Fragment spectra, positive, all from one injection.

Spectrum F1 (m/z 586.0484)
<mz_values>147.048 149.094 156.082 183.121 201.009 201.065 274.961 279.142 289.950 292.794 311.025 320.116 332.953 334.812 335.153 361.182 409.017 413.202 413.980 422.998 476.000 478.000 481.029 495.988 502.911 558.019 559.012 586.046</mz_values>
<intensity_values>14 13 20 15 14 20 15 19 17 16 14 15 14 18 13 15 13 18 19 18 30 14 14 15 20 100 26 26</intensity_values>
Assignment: Losses from the precursor: C2H4 to 558.019. By mass alone: 156.082 C11H10N+. Elutes at 3.8 min.

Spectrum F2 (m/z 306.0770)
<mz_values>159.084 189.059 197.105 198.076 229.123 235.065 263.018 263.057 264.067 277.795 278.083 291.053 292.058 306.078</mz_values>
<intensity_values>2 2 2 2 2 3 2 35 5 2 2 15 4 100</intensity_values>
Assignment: Losses from the precursor: C2H2O to 264.067. Ion C18H12NO4+, likely [M+H]+ of C18H11NO4; structure open. Elutes at 4.0 min.

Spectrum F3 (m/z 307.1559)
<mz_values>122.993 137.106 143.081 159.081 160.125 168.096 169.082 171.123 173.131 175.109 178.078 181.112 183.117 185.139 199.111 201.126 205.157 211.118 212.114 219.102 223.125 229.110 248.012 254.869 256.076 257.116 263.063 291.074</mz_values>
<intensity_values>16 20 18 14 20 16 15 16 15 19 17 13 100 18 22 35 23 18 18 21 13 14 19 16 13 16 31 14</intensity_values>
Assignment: Losses from the precursor: C6H6 to 229.110. Best ion formula, uncertain: C17H23O5+. A better scan would help confirm this. Elutes at 4.2 min.

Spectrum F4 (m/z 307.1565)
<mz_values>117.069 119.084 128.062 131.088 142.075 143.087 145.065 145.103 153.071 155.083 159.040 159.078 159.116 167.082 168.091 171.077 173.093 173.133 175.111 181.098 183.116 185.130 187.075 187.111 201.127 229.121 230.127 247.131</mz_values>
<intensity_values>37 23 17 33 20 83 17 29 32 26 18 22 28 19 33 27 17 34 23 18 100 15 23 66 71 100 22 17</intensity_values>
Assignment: Losses from the precursor: C6H10O5 to 145.103. Ion C17H23O5+, likely [M+H]+ of C17H22O5; structure open. A better scan would help confirm this. Elutes at 4.5 min.

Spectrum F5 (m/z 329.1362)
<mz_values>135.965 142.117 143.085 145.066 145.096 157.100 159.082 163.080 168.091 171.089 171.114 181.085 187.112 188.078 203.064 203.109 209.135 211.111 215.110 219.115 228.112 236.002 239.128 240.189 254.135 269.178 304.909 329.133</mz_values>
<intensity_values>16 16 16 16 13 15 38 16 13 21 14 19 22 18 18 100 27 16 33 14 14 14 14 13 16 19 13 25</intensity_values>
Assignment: Composition C17H22NaO5+; not identified further. This ion alone may not settle the call. Some main peaks are unassigned, so the spectrum may be mixed. Elutes at 4.6 min.

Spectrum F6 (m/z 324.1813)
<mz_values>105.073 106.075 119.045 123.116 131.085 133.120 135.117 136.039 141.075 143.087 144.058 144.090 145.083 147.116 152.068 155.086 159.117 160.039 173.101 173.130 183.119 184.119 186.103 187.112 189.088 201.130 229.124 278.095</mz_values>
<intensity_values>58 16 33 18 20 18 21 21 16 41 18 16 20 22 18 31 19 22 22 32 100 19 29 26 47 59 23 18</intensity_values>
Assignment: Composition C17H26NO5+; not identified further. Some main peaks are unassigned, so the spectrum may be mixed. Elutes at 4.6 min.

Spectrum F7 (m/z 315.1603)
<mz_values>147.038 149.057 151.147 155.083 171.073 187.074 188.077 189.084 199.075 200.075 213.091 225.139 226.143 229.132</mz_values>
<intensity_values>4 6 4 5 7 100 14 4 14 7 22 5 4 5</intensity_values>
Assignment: Ion C19H23O4+, likely [M+H]+ of C19H22O4; structure open. A better scan would help confirm this. Elutes at 4.7 min.

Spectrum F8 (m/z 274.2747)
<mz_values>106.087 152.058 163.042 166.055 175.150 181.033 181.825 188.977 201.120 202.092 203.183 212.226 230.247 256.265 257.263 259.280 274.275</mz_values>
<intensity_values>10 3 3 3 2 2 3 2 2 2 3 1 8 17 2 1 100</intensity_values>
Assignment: Losses from the precursor: H2O to 256.265. Ion C16H36NO2+, likely [M+H]+ of C16H35NO2; structure open. Elutes at 4.9 min.
Ranked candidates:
- Lauryldiethanolamine, CCCCCCCCCCCCN(CCO)CCO as [M+H]+: 0.21
- Palmitic acid, CCCCCCCCCCCCCCCC(=O)O as [M+NH4]+: 0.05
- other: 0.74

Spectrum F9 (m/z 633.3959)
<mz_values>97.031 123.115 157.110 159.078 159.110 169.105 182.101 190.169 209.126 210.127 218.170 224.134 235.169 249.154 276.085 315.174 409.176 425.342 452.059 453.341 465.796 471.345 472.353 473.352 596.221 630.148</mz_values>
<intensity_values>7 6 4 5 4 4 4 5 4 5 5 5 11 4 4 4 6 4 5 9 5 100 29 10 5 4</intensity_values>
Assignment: Losses from the precursor: C6H10O5 to 471.345. Ion C36H57O9+, likely [M+H]+ of C36H56O9; structure open. Class: Prenol lipids. A better scan would help confirm this. Elutes at 5.0 min.
Ranked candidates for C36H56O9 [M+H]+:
- CC1(C(=O)OC2OC(CO)C(O)C(O)C2O)CCC2(C)CCC3(C)C(=CC(=O)C4C5(C)CCC(O)C(C)(C)C5CCC43C)C2C1: 0.19
- CC1(C)CCC2(C(=O)OC3OC(CO)C(O)C(O)C3O)CCC3(C)C(=CC(=O)C4C5(C)CCC(O)C(C)(C)C5CCC43C)C2C1: 0.12
- other: 0.69

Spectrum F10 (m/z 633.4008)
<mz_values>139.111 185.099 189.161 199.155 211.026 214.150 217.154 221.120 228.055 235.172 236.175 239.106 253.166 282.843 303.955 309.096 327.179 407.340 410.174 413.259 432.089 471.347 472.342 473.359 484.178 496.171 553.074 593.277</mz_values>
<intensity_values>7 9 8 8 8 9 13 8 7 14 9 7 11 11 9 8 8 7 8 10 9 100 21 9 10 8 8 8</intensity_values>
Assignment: Losses from the precursor: C6H10O5 to 471.347. Ion C36H57O9+, likely [M+H]+ of C36H56O9; structure open. A better scan would help confirm this. Elutes at 5.0 min.
Ranked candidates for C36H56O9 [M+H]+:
- CC1(C(=O)OC2OC(CO)C(O)C(O)C2O)CCC2(C)CCC3(C)C(=CC(=O)C4C5(C)CCC(O)C(C)(C)C5CCC43C)C2C1: 0.15
- CC1(C)CCC2(C(=O)OC3OC(CO)C(O)C(O)C3O)CCC3(C)C(=CC(=O)C4C5(C)CCC(O)C(C)(C)C5CCC43C)C2C1: 0.04
- other: 0.81

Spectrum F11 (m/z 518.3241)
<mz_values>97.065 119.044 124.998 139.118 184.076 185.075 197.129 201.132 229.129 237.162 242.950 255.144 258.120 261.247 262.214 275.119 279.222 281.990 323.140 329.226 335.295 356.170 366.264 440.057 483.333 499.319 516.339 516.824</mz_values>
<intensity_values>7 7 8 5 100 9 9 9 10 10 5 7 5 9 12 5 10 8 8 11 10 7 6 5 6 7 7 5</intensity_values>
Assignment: Best ion formula, uncertain: C26H49NO7P+. Class: Glycerophospholipids. Elutes at 5.5 min.

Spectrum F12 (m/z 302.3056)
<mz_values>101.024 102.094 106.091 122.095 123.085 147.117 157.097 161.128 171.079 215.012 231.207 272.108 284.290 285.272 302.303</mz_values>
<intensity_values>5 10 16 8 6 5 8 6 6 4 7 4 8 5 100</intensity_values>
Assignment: Best ion formula, uncertain: C18H40NO2+. Elutes at 5.5 min.

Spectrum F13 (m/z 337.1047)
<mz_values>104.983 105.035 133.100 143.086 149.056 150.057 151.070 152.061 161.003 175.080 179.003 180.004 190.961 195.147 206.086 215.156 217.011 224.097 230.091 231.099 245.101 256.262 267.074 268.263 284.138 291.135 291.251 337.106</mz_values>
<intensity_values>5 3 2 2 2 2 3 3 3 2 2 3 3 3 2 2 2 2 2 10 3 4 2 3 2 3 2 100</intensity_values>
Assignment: Composition C18H18NaO5+; not identified further. A better scan would help confirm this. Elutes at 5.6 min.

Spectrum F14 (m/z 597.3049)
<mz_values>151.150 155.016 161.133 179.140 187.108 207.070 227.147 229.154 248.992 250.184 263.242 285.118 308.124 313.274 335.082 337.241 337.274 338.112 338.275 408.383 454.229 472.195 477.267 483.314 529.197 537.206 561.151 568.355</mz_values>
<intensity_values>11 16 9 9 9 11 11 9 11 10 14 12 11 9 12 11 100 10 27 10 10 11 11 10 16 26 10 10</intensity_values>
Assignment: Best ion formula, uncertain: C27H50O12P+. A better scan would help confirm this. Elutes at 5.7 min.

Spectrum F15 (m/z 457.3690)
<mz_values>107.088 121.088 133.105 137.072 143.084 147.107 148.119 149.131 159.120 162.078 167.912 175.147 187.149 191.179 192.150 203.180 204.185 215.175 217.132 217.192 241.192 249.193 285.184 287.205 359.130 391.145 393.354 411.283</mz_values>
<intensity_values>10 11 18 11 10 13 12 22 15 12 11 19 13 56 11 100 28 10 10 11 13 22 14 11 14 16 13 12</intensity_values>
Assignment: Losses from the precursor: CH2O2 + H2O to 393.354. Composition C30H49O3+; not identified further. Elutes at 5.7 min.

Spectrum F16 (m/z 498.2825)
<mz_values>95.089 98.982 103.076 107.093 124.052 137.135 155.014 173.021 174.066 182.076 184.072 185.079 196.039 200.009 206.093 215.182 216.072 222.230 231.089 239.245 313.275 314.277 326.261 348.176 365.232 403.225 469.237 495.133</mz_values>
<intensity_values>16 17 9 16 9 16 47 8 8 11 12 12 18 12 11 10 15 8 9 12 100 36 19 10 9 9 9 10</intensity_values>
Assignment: A weak lead: LPS 16:0, C22H44NO9P, [M+H]+. Elutes at 5.9 min.

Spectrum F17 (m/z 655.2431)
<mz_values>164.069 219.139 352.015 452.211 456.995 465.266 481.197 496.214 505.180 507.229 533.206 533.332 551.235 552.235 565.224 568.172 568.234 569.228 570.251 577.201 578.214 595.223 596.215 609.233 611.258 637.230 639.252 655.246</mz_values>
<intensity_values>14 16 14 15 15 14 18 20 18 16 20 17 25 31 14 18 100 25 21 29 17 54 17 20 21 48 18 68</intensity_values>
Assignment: Losses from the precursor: H2O to 637.230, C2H4O2 to 595.223. Tentative formulas, best first: C34H42BrF2N4O2+ (100% of fragment height); C40H35N2O7+ (92% of fragment height). The first would be C34H41BrF2N4O2 as [M+H]+. Elutes at 6.0 min.

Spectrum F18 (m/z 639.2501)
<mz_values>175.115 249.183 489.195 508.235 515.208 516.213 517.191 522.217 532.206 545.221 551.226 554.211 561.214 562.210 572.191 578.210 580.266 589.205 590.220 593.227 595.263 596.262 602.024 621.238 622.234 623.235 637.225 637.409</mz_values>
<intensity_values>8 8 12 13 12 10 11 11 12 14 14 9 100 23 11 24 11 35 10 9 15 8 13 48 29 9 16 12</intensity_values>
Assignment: Losses from the precursor: H2O to 621.238, CO2 to 595.263. Best ion formula, uncertain: C35H35N4O8+. A better scan would help confirm this. Elutes at 6.1 min.
Ranked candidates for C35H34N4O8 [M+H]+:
- C=Cc1c(C)c2cc3nc(c4c5[nH]c(cc6nc(cc1[nH]2)C(C)(O)C6(O)CC)c(C)c5C(=O)C4(O)C(=O)OC)C(C=CC(=O)O)=C3C (in silico): 0.07
- CCC1=C(C)c2cc3[nH]c(cc4nc(c5c6[nH]c(cc1n2)c(C)c6C(=O)C5(O)C(=O)OC)C(C=CC(=O)O)=C4C)c(C)c3C(O)CO (in silico): 0.04
- other: 0.89

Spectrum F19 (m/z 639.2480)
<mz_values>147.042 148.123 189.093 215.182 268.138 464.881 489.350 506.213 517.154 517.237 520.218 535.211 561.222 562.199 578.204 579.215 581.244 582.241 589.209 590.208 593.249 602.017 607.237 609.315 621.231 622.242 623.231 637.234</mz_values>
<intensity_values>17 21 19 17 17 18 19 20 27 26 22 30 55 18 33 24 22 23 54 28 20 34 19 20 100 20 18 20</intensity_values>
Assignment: Best ion formula, uncertain: C35H35N4O8+. A better scan would help confirm this. Elutes at 6.1 min.

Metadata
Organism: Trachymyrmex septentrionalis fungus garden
MS platform: maXis
Preparation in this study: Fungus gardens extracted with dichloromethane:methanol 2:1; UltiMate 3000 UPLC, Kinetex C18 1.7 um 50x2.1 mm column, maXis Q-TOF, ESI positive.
Study design: Fungus garden extracts from Trachymyrmex septentrionalis ant colonies were profiled by LC-MS/MS to test an ion identity networking workflow. The design is observational across colonies, with methanol blanks and a standard mix.
This injection: latitude and longitude as deposited: 35.88 N, 78.76 W; extract: dichloromethane-methanol 2:1; material: fungus garden; method: reverse phase C18, ESI positive, maXis Q-TOF
Study: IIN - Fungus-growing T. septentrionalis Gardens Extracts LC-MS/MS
